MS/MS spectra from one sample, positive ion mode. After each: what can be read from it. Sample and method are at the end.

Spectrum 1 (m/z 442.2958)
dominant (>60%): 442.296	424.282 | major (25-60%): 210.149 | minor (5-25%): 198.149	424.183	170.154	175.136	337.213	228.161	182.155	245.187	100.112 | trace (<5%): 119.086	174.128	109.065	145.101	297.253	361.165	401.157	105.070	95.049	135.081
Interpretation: Small ions: 174.128 C12H16N+, 170.154 C10H20NO+, 145.101 C11H13+, 119.086 C9H11+, 109.065 C7H9O+, 100.112 C6H14N+. No confident formula. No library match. Elutes at 6.3 min.

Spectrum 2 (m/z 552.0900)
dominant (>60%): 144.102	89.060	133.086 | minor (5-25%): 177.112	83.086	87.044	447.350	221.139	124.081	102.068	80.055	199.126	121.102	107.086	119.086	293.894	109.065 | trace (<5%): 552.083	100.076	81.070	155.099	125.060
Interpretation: Small ions: 144.102 C7H14NO2+, 133.086 C6H13O3+, 121.102 C9H13+, 119.086 C9H11+, 109.065 C7H9O+, 107.086 C8H11+, 89.060 C4H9O2+, 87.044 C4H7O2+, 83.086 C6H11+. Commonly read as 133.086 (polyethylene glycol unit), 89.060 (polyethylene glycol unit), though other structures fit. No confident formula. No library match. Elutes at 6.3 min.

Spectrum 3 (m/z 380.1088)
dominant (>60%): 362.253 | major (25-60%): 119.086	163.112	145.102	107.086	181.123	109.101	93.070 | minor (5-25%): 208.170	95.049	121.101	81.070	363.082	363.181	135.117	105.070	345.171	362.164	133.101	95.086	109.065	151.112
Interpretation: Small ions: 163.112 C11H15O+, 151.112 C10H15O+, 145.102 C11H13+, 135.117 C10H15+, 133.101 C10H13+, 121.101 C9H13+, 119.086 C9H11+, 109.101 C8H13+, 109.065 C7H9O+, 107.086 C8H11+, 105.070 C8H9+, 95.086 C7H11+, 95.049 C6H7O+, 93.070 C7H9+, 81.070 C6H9+. No confident formula. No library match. Elutes at 6.3 min.

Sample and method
Source given for the study: Pseudonitzschia
Mass spectrometer: Q-Exactive
Study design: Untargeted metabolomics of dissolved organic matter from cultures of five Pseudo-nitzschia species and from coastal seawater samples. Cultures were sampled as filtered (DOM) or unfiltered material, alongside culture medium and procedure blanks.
Run details: setting: coastal seawater site; extract: unfiltered; material: coastal seawater dissolved organic matter
Study: Pseudonitzschia Metabolomes
Keywords: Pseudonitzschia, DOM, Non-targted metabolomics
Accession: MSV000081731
